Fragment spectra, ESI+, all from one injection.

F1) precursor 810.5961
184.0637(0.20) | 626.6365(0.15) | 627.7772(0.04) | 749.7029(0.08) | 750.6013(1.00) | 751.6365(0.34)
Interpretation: The ion is C46H85NO8P+. Retention 21.0 min.

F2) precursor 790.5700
146.9814(0.18) C2H5NaO4P+ | 585.5225(0.18) C39H69O3+ | 607.5048(0.43) | 608.5082(0.04) | 731.4966(1.00) C41H73NaO7P+ | 732.5007(0.11) | 790.5702(0.14) C44H82NNaO7P+ (precursor)
Interpretation: C44H82NNaO7P+; most likely C44H82NO7P as [M+Na]+. No structure assigned. Retention 20.0 min.

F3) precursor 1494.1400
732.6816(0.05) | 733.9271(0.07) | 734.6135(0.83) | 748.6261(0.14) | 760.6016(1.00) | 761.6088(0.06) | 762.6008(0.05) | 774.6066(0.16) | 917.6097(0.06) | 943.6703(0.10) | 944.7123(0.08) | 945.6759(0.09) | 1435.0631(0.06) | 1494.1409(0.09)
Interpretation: Ion formula probably C80H164N2NaO16P2+. This ion alone may not settle the call. Much of the strong signal is not assigned to this ion. Retention 20.4 min.

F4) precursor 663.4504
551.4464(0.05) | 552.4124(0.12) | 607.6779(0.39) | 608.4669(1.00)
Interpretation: The ion is C42H64O4P+. A better scan would help confirm this. Much of the strong signal is not assigned to this ion. Retention 21.2 min.

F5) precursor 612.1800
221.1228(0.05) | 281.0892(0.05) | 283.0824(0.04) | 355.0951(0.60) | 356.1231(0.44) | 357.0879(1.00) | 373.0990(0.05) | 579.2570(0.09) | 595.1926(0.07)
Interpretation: Reads as siloxane background ion. A better scan would help confirm this. Retention 20.5 min.

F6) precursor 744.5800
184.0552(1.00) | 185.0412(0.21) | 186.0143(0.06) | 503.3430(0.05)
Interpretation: Ion formula probably C42H81NO7P+. What was isolated is the M+2 isotope of that ion. Retention 20.0 min.

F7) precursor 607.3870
439.2016(0.23) C26H32O4P+ | 495.2641(1.00) C30H40O4P+ | 551.3271(0.26) C34H48O4P+
Interpretation: C38H56O4P+; most likely C38H55O4P as [M+H]+. No structure assigned. Retention 21.2 min.
Possible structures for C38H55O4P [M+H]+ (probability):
- CC(C)(C)c1ccc(OP(=O)(Oc2ccc(C(C)(C)C)cc2C(C)(C)C)Oc2ccc(C(C)(C)C)cc2C(C)(C)C)cc1 (in silico) (16%)
- (2-tert-butylphenyl) bis(2,4-ditert-butylphenyl) phosphate, CC(C)(C)c1ccc(OP(=O)(Oc2ccccc2C(C)(C)C)Oc2ccc(C(C)(C)C)cc2C(C)(C)C)c(C(C)(C)C)c1 (4%)
- other (80%)

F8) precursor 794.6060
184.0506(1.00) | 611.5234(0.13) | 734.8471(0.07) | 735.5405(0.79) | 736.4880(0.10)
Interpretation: Ion formula probably C46H85NO7P+. A better scan would help confirm this. Retention 20.0 min.

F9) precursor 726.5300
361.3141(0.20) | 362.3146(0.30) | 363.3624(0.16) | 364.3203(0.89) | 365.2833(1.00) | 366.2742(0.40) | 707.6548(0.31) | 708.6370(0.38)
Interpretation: Ion formula probably C41H75NO7P+. What was isolated is the M+2 isotope of that ion. Retention 20.2 min.

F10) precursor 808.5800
146.9813(0.57) C2H5NaO4P+ | 184.0723(0.07) | 603.5325(0.32) | 625.5143(1.00) | 749.5063(0.63) C41H75NaO8P+ | 808.5806(0.36) C44H84NNaO8P+ (precursor)
Interpretation: Ion formula probably C44H84NNaO8P+. Retention 21.0 min.

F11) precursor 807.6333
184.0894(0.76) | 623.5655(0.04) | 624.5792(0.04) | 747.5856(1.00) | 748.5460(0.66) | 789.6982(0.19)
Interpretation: Ion formula probably C47H88N2O6P+. A better scan would help confirm this. Retention 20.0 min.

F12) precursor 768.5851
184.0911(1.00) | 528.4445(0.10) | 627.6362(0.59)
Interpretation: Ion formula probably C44H83NO7P+. Much of the strong signal is not assigned to this ion. Retention 20.6 min.

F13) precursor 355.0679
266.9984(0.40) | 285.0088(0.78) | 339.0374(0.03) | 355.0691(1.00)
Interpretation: Reads as siloxane background ion. Retention 20.6 min.

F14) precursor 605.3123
159.1056(0.05) | 215.1493(0.10) | 223.0413(0.08) | 241.1301(0.12) | 243.1706(0.06) | 271.2360(0.41) | 279.1433(0.37) | 297.1071(0.16) | 335.1763(1.00) C19H28O3P+ | 353.1677(0.06) | 493.1852(0.21) | 549.2898(0.70) C30H47O5P2+
Interpretation: Likely Bis (2,4-di-tert-butylphenyl) pentaerythritol diphosphite, CC(C)(C)c1ccc(OP2OCC3(CO2)COP(Oc2ccc(C(C)(C)C)cc2C(C)(C)C)OC3)c(C(C)(C)C)c1 (C33H50O6P2, [M+H]+). A better scan would help confirm this. Retention 20.5 min.
Possible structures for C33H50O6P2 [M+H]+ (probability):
- Bis (2,4-di-tert-butylphenyl) pentaerythritol diphosphite, CC(C)(C)c1ccc(OP2OCC3(CO2)COP(Oc2ccc(C(C)(C)C)cc2C(C)(C)C)OC3)c(C(C)(C)C)c1 (73%)
- other (27%)

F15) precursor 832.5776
146.9814(0.39) C2H5NaO4P+ | 341.3054(0.06) C21H41O3+ | 627.5340(0.15) C41H71O4+ | 649.5147(1.00) | 773.5055(0.16) C43H75NaO8P+ | 832.5784(0.04) C46H84NNaO8P+ (precursor)
Interpretation: Tentatively the lipid PC 38:4 (C46H84NO8P, [M+Na]+). Retention 20.7 min.

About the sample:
Organism or sample type: Homo sapiens
Instrument: LTQ Velos ETD
Study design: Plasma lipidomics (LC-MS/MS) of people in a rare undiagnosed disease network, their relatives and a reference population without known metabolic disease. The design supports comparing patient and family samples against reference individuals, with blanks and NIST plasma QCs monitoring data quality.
Run details: clinical group: reference population, no known metabolic disease; method: LC-MS/MS lipidomics positive mode; material: blood plasma
Title: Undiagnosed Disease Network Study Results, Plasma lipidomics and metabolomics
